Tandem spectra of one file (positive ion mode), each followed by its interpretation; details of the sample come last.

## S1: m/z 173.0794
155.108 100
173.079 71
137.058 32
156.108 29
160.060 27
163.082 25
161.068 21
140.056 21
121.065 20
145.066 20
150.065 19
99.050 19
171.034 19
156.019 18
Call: Mass differences fit 2 H2O to 137.058. No confident formula. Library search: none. It comes off at 0.9 min.

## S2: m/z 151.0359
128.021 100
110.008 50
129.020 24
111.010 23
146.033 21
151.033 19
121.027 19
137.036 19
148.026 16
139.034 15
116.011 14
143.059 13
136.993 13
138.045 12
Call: No confident formula. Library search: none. It comes off at 1.0 min.

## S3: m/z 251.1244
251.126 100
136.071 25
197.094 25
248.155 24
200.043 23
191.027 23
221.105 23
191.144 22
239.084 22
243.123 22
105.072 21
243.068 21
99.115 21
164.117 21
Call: Tentative composition C12H20NaO4+. A better scan would help confirm this. It comes off at 1.0 min.

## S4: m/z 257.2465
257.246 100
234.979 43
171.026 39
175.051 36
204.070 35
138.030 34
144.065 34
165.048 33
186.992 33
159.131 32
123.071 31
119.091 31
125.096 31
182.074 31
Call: Tentative composition C16H33O2+. A better scan would help confirm this. Much of the strong signal is not assigned to this ion. It comes off at 1.0 min.

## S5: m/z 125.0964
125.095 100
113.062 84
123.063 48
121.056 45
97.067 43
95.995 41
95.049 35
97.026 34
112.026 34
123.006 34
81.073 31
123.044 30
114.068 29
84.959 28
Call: Tentative composition C8H13O+. Much of the strong signal is not assigned to this ion. It comes off at 1.0 min.

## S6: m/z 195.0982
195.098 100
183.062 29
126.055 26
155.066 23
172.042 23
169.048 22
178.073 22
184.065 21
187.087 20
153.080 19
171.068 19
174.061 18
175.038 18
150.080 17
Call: Tentative composition C9H16NaO3+. This ion alone may not settle the call. Much of the strong signal is not assigned to this ion. It comes off at 1.0 min.

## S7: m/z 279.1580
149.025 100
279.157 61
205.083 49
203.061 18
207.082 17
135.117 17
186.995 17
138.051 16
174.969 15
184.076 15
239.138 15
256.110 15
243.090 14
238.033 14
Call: Small ions: 135.117 C10H15+. No confident formula. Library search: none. It comes off at 1.0 min.

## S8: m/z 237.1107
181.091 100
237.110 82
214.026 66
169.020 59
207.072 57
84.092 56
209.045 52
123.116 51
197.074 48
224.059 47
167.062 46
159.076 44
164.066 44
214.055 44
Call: Tentative composition C11H18NaO4+. This ion alone may not settle the call. Much of the strong signal is not assigned to this ion. It comes off at 1.1 min.

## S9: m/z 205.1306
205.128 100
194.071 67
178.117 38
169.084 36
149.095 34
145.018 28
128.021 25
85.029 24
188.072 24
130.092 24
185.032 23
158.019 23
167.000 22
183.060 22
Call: No confident formula. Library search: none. It comes off at 1.1 min.

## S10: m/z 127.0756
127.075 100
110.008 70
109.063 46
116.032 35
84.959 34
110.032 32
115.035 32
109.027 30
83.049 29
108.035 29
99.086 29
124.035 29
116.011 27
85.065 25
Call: Tentative composition C7H11O2+. Much of the strong signal is not assigned to this ion. It comes off at 1.2 min.

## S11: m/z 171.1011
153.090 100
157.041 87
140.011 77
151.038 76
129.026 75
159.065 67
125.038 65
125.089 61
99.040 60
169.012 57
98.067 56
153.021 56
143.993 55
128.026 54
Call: Tentative composition C9H15O3+. A better scan would help confirm this. Much of the strong signal is not assigned to this ion. It comes off at 1.2 min.

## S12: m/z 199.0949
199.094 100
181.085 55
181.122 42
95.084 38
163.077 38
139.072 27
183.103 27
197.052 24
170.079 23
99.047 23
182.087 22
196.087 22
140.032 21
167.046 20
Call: Composition C8H16NaO4+; not identified further. This ion alone may not settle the call. Much of the strong signal is not assigned to this ion. It comes off at 1.2 min.

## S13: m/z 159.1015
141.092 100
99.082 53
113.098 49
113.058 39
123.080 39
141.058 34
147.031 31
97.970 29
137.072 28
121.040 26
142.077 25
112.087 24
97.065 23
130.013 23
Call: Composition C8H15O3+; not identified further. Much of the strong signal is not assigned to this ion. It comes off at 1.2 min.

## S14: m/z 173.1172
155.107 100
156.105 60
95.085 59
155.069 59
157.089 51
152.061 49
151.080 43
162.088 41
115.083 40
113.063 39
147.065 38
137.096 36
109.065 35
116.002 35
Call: Composition C9H17O3+; not identified further. Much of the strong signal is not assigned to this ion. It comes off at 1.3 min.

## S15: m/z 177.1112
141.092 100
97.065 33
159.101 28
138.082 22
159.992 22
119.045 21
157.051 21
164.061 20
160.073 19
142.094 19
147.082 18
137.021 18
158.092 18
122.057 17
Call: Composition C8H17O4+; not identified further. A better scan would help confirm this. Much of the strong signal is not assigned to this ion. It comes off at 1.4 min.

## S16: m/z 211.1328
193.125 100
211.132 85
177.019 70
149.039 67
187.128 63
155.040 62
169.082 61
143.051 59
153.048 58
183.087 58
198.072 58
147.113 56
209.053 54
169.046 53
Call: Tentative composition C12H19O3+. Much of the strong signal is not assigned to this ion. It comes off at 1.4 min.

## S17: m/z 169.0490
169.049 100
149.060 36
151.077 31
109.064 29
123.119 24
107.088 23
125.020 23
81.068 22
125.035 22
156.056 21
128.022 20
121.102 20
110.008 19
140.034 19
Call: Tentative composition C8H9O4+. A better scan would help confirm this. Much of the strong signal is not assigned to this ion. It comes off at 1.4 min.

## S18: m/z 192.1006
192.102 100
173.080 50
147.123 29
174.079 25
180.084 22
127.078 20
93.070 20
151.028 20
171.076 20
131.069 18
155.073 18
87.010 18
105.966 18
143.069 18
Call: Small ions: 93.070 C7H9+. No confident formula. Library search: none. It comes off at 1.4 min.

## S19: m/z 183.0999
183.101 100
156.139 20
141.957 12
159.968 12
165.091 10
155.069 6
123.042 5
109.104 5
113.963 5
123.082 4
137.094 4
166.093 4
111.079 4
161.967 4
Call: Mass differences fit C2H4 to 155.069, CH2O2 to 137.094. No confident formula. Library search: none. It comes off at 1.4 min.

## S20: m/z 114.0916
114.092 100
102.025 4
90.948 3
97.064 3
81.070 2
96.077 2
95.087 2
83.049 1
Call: Composition C6H12NO+; not identified further. It comes off at 1.4 min.

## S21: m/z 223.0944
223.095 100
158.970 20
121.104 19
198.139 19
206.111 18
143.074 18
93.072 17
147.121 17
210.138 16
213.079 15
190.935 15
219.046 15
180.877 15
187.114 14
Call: Tentative composition C10H16NaO4+. A better scan would help confirm this. Much of the strong signal is not assigned to this ion. It comes off at 1.5 min.

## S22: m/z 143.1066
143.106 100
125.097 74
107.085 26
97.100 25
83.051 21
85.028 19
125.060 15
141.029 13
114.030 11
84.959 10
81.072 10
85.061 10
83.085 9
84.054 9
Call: Composition C8H15O2+; not identified further. It comes off at 1.5 min.

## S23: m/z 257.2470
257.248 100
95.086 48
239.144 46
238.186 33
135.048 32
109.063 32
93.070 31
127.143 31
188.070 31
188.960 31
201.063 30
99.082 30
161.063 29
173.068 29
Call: Tentative composition C16H33O2+. Much of the strong signal is not assigned to this ion. It comes off at 1.5 min.

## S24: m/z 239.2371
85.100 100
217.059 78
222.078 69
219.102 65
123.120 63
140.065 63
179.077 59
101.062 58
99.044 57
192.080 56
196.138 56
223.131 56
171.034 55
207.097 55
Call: Tentative composition C16H31O+. Much of the strong signal is not assigned to this ion. It comes off at 1.5 min.

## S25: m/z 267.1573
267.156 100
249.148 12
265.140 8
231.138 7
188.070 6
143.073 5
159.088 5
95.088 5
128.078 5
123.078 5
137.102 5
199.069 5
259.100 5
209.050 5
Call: Tentative composition C13H24NaO4+. A better scan would help confirm this. It comes off at 1.5 min.

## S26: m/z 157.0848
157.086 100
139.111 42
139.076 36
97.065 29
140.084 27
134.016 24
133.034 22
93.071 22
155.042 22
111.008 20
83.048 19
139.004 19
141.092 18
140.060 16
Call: Small ions: 97.065 C6H9O+. No confident formula. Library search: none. It comes off at 1.6 min.

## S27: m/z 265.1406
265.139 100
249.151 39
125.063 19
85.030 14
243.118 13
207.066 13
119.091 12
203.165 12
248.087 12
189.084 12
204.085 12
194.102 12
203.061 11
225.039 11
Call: No confident formula. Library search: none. It comes off at 1.6 min.

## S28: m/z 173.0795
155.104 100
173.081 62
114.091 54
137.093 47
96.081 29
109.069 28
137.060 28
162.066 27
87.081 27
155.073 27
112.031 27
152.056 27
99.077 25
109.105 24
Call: Small ions: 96.081 C6H10N+, 87.081 C5H11O+. No confident formula. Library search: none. It comes off at 1.7 min.

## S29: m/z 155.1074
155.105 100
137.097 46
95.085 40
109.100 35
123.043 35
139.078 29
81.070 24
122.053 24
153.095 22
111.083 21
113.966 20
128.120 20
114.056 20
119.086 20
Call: Mass differences fit H2O to 137.097, 2 H2O to 119.086, C2H4O2 to 95.085. Small ions: 137.097 C9H13O+, 95.085 C7H11+, 81.070 C6H9+. No confident formula. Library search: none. It comes off at 1.7 min.

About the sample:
Listed for the study as a whole: Homo sapiens, environmental samples
Instrument: maXis
Preparation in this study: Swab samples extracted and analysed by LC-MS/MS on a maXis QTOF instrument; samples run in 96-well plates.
Material: house wall surface
Data set: Amazon skin and environmental samples
Tags: Amazon, skin, environment
